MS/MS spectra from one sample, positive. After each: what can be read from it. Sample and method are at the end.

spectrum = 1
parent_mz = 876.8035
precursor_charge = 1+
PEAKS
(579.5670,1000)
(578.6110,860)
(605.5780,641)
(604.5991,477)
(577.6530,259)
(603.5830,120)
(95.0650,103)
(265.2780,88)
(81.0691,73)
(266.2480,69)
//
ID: Tentative composition C55H106NO6+. RT = 2598 s

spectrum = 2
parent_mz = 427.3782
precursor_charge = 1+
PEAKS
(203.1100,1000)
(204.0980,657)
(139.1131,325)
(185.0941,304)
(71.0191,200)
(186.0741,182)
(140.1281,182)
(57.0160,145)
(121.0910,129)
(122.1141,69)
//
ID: Composition C26H51O4+; not identified further. This scan alone may not settle the call. Much of the strong signal is not assigned to this ion. RT = 2598 s

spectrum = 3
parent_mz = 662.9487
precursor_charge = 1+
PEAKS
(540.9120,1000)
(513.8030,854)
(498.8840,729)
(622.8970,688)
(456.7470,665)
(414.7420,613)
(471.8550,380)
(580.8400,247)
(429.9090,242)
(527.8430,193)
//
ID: Reads as inorganic or metal-containing ion. (p = 0.65). RT = 2598 s

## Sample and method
Source: Homo sapiens
Acquired on: Orbitrap Eclipse
Sample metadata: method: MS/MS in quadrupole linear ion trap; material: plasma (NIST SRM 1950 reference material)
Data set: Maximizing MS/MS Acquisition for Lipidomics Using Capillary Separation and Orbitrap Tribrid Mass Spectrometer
Keywords: lipidomics, nanoLC, tribrid instrument
Accession: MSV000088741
